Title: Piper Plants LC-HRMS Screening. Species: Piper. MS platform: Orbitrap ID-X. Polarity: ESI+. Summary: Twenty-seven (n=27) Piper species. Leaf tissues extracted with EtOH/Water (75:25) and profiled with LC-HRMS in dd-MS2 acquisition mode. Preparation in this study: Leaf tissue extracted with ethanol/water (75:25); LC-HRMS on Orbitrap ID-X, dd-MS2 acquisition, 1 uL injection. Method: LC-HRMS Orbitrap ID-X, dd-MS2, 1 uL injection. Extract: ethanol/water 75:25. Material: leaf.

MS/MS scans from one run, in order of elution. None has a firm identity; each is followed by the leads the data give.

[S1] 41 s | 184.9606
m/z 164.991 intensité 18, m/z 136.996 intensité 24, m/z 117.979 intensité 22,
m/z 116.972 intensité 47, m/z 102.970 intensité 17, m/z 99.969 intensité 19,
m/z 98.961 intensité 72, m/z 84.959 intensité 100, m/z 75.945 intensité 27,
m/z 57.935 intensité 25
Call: Reads as inorganic or metal-containing ion. (p = 0.65)

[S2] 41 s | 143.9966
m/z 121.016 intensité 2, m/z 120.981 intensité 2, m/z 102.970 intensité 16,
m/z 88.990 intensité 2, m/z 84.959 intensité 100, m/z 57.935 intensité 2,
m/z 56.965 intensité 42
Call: Reads as inorganic or metal-containing ion. This scan alone may not settle the call. (p = 0.75)

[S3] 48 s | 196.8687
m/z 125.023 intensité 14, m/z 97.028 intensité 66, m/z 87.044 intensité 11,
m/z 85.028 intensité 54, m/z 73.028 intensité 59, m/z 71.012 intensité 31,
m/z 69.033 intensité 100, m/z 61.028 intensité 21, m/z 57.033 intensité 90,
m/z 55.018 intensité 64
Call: No formula scored well. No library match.

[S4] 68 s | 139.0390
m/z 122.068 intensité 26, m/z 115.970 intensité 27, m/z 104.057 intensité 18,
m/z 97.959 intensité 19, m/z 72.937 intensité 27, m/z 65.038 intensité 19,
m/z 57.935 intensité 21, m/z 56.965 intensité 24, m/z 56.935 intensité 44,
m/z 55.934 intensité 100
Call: Tentative composition C7H7O3+. Much of the strong signal is not assigned to this ion.

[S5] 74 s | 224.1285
m/z 165.056 intensité 8, m/z 147.045 intensité 22, m/z 137.965 intensité 13,
m/z 132.959 intensité 5, m/z 123.045 intensité 100 = C7H7O2+, m/z 119.050 intensité 42 = C8H7O+,
m/z 114.949 intensité 16, m/z 95.050 intensité 23 = C6H7O+, m/z 91.054 intensité 6 = C7H7+,
m/z 60.081 intensité 90 = C3H10N+
Call: Tentative composition C12H18NO3+. This ion alone may not settle the call. (p = 0.54)

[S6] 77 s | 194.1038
m/z 194.104 intensité 25 = C8H12N5O+ (precursor), m/z 170.914 intensité 13, m/z 167.057 intensité 12,
m/z 149.045 intensité 10 = C6H5N4O+, m/z 142.061 intensité 10, m/z 135.044 intensité 100,
m/z 124.050 intensité 61 = C5H6N3O+, m/z 118.955 intensité 8, m/z 107.049 intensité 31,
m/z 58.065 intensité 41 = C3H8N+
Call: Likely formula C8H11N5O ([M+H]+, ion C8H12N5O+). (p = 0.75).
Chance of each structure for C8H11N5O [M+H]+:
2-(dimethylamino)-9-methyl-1H-purin-6-one, CN(C)c1nc2c(ncn2C)c(=O)[nH]1: 0.16
CN(C)c1nc(O)c2c(ncn2C)n1: 0.07
2-(dimethylamino)-3-methyl-7H-purin-6-one, CN(C)c1nc(=O)c2[nH]cnc2n1C: 0.06
none of these: 0.71

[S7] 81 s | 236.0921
m/z 236.092 intensité 10 = C12H14NO4+ (precursor), m/z 218.082 intensité 100 = C12H12NO3+, m/z 190.086 intensité 12 = C11H12NO2+,
m/z 162.055 intensité 16 = C9H8NO2+, m/z 130.008 intensité 5
Call: Likely formula C12H13NO4 ([M+H]+, ion C12H14NO4+). (p = 0.79)

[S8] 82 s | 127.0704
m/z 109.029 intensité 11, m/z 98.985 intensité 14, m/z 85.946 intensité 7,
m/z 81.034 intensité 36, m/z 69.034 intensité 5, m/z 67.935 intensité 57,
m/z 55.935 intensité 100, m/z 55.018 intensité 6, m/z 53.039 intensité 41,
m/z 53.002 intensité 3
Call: No formula scored well. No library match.

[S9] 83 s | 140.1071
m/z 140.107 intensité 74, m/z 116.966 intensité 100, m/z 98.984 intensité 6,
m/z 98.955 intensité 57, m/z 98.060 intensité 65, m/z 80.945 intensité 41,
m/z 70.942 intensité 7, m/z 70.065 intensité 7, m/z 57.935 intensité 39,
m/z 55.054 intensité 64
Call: Ion formula C8H14NO+; adduct and structure open. Much of the strong signal is not assigned to this ion.

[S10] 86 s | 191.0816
m/z 162.055 intensité 100 = C9H8NO2+, m/z 146.060 intensité 58 = C9H8NO+, m/z 139.982 intensité 13,
m/z 134.060 intensité 46 = C8H8NO+, m/z 118.065 intensité 20 = C8H8N+, m/z 116.966 intensité 40,
m/z 98.955 intensité 20, m/z 90.948 intensité 20, m/z 72.937 intensité 23,
m/z 55.934 intensité 38
Call: Tentative composition C10H11N2O2+. This ion alone may not settle the call. (p = 0.81)

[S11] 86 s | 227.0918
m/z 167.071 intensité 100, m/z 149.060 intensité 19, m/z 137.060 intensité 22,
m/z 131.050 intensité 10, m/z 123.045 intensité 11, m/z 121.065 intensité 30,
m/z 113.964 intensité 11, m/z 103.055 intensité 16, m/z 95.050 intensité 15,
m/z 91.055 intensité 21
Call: Neutral losses: C2H4O2 to 167.071, C5H8O4 to 95.050. Fragments with one fitting formula: 103.055 C8H7+, 91.055 C7H7+. No formula scored well. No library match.

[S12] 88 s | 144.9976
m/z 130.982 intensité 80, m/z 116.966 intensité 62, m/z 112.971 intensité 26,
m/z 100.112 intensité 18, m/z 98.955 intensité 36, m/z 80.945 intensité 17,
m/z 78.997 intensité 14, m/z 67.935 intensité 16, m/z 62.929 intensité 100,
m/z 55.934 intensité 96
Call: Reads as inorganic or metal-containing ion. (p = 0.80)

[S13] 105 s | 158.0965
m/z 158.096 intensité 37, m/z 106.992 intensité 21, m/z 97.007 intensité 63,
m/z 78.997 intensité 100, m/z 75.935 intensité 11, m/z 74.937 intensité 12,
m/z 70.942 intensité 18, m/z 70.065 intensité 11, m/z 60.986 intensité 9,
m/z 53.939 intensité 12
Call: No formula scored well. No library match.

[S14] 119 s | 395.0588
m/z 233.027 intensité 49 = C6H10NaO8+, m/z 194.030 intensité 4, m/z 163.039 intensité 100 = C9H7O3+,
m/z 145.028 intensité 13 = C9H5O2+, m/z 132.159 intensité 4, m/z 108.018 intensité 5,
m/z 90.099 intensité 4
Call: Likely formula C15H16O11 ([M+Na]+, ion C15H16NaO11+). Class: Organooxygen compounds. (p = 0.72).
Chance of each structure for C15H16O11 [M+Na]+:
2-O-caffeoylglucaric acid, O=C(C=Cc1ccc(O)c(O)c1)OC(C(=O)O)C(O)C(O)C(O)C(=O)O: 0.44
O=C(C=Cc1ccc(O)c(O)c1)OC(=O)C(O)C(O)C(O)C(O)C(=O)O: 0.05
none of these: 0.51

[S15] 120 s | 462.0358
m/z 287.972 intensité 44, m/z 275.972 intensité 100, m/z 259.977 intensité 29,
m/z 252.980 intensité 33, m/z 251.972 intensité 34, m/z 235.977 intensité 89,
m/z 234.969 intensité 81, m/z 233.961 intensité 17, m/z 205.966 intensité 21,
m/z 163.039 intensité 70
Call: Reads as inorganic or metal-containing ion. (p = 0.80)

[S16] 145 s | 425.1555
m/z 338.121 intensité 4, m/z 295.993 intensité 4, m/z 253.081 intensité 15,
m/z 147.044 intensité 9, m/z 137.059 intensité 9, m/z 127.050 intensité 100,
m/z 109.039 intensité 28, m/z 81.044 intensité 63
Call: Candidate ion formulas, none certain: C19H25N2O9+ (score 0.86, explains 89%). If right, neutral C19H24N2O9, [M+H]+. Under C19H25N2O9+: assigned ions: 253.081 C11H13N2O5+, 147.044 C9H7O2+, 137.059 C8H9O2+, 127.050 C5H7N2O2+, 109.039 C5H5N2O+, 81.044 C4H5N2+. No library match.

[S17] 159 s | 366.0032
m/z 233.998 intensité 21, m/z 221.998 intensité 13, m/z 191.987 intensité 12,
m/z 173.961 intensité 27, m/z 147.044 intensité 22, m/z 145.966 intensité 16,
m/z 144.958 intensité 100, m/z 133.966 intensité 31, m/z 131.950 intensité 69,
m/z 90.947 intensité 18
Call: Reads as inorganic or metal-containing ion. (p = 0.65)

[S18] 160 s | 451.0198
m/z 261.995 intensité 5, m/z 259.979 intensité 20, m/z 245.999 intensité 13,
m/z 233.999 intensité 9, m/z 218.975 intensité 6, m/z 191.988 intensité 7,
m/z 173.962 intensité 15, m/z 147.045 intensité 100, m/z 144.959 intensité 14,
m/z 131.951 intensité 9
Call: Reads as inorganic or metal-containing ion. (p = 0.80)

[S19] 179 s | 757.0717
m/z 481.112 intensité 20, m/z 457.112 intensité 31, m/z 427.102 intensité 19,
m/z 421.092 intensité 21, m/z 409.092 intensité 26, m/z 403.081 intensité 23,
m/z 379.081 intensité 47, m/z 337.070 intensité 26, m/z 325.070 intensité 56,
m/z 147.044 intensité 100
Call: Candidate ion formulas, none certain: C29H25O24+ (score 0.43, explains 100%). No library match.

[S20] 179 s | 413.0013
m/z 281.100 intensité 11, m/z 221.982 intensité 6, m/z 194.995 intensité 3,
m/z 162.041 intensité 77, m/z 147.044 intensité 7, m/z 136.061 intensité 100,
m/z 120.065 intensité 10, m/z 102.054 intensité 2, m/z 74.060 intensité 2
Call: Fragments with one fitting formula: 162.041 C6H4N5O+, 136.061 C5H6N5+, 120.065 C4H10NO3+. No formula scored well. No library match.

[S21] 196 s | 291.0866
m/z 161.061 intensité 11, m/z 147.045 intensité 40, m/z 144.959 intensité 8,
m/z 139.040 intensité 100 = C7H7O3+, m/z 138.064 intensité 18, m/z 138.027 intensité 12,
m/z 137.060 intensité 20, m/z 137.024 intensité 20, m/z 123.045 intensité 66 = C7H7O2+,
m/z 119.050 intensité 13 = C8H7O+
Call: Tentative composition C15H15O6+. The call may need more than this one scan. (p = 0.75)

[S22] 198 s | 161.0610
m/z 144.081 intensité 100, m/z 118.041 intensité 25 = C8H6O+•, m/z 117.070 intensité 26 = C9H9+,
m/z 115.054 intensité 34 = C9H7+, m/z 105.070 intensité 62 = C8H9+, m/z 103.054 intensité 39 = C8H7+,
m/z 95.049 intensité 19 = C6H7O+, m/z 79.054 intensité 39 = C6H7+, m/z 78.930 intensité 25,
m/z 55.934 intensité 29
Call: Tentative composition C10H9O2+. (p = 0.89).
Chance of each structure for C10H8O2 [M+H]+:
6-Methylcoumarin, Cc1ccc2oc(=O)ccc2c1: 0.07
7-Methylcoumarin, Cc1ccc2ccc(=O)oc2c1: 0.05
6-methylisochromen-3-one, Cc1ccc2coc(=O)cc2c1: 0.05
5-hex-4-en-2-ynylidenefuran-2-one, CC=CC#CC=C1C=CC(=O)O1: 0.04
2-methyl-1H-indene-4,7-dione, CC1=CC2=C(C1)C(=O)C=CC2=O: 0.03
none of these: 0.76

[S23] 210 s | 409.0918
m/z 259.060 intensité 100 = C14H11O5+, m/z 247.060 intensité 13 = C13H11O5+, m/z 241.050 intensité 11 = C14H9O4+,
m/z 213.054 intensité 9 = C13H9O3+, m/z 207.065 intensité 26 = C11H11O4+, m/z 179.070 intensité 12 = C10H11O3+,
m/z 163.039 intensité 25 = C9H7O3+, m/z 161.059 intensité 17 = C10H9O2+, m/z 147.044 intensité 13 = C9H7O2+,
m/z 123.044 intensité 26 = C7H7O2+
Call: Tentative composition C22H17O8+. (p = 0.83)

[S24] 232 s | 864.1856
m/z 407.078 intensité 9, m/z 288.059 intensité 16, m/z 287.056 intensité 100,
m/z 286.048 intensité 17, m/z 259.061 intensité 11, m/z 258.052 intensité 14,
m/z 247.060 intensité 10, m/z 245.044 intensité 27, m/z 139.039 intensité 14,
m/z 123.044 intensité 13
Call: Fragments with one fitting formula: 139.039 C7H7O3+, 123.044 C7H7O2+. No formula scored well. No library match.

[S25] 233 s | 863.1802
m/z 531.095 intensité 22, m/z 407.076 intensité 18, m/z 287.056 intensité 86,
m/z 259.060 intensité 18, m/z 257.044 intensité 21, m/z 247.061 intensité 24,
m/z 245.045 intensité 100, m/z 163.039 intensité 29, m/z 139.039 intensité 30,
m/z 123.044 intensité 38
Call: Fragments with one fitting formula: 139.039 C7H7O3+, 123.044 C7H7O2+. No formula scored well. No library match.

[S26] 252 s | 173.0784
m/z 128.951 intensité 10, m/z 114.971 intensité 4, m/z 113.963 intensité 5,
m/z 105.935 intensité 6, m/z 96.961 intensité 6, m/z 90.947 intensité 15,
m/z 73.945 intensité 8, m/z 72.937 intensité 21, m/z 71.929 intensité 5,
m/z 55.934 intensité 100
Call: Reads as inorganic or metal-containing ion. (p = 0.80)

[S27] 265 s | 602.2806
m/z 355.154 intensité 7, m/z 323.129 intensité 6, m/z 250.116 intensité 6,
m/z 249.113 intensité 9 = C14H17O4+, m/z 233.118 intensité 6, m/z 193.086 intensité 28 = C11H13O3+,
m/z 181.086 intensité 7 = C10H13O3+, m/z 167.070 intensité 100 = C9H11O3+, m/z 163.075 intensité 24 = C10H11O2+,
m/z 161.059 intensité 7 = C10H9O2+
Call: Tentatively COc1cc(CC(CO)C(COC2OC(CO)C(O)C(O)C2O)Cc2cc(OC)c(O)c(OC)c2)cc(OC)c1O or a related isomer (C28H40O13, [M+NH4]+). Class: Lignan glycosides. (p = 0.51).
Chance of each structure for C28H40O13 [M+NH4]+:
COc1cc(CC(CO)C(COC2OC(CO)C(O)C(O)C2O)Cc2cc(OC)c(O)c(OC)c2)cc(OC)c1O: 0.23
COCC(Cc1cc(OC)c(O)c(OC)c1)C(COC1OC(CO)C(O)C(O)C1O)Cc1cc(O)c(O)c(OC)c1: 0.04
COc1cc(CC(CO)C(CO)Cc2cc(OC)c(OC3OC(CO)C(O)C(O)C3O)c(OC)c2)cc(OC)c1O: 0.03
none of these: 0.70

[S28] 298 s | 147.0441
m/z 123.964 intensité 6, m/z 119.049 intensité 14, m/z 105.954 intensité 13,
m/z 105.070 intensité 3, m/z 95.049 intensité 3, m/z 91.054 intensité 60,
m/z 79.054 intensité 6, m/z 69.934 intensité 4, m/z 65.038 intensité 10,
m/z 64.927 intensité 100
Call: Ion formula C9H7O2+; adduct and structure open. Possibly formed in the source. Much of the strong signal is not assigned to this ion.

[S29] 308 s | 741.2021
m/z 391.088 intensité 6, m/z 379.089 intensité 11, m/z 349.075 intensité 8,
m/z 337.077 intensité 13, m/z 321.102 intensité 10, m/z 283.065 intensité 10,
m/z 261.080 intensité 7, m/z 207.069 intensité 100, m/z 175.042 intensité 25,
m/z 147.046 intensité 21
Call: Tentative composition C36H37O17+. Much of the strong signal is not assigned to this ion.

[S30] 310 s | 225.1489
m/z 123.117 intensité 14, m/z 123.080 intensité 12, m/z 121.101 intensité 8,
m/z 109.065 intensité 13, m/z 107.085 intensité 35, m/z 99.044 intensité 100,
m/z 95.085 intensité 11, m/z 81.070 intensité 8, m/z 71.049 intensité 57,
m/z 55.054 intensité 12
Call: Candidate ion formulas, none certain: C13H21O3+ (score 0.79, explains 91%). Under C13H21O3+: fragments: 123.117 C9H15+, 123.080 C8H11O+, 121.101 C9H13+, 109.065 C7H9O+, 107.085 C8H11+, 99.044 C5H7O2+, 95.085 C7H11+, 81.070 C6H9+, 71.049 C4H7O+, 55.054 C4H7+. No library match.
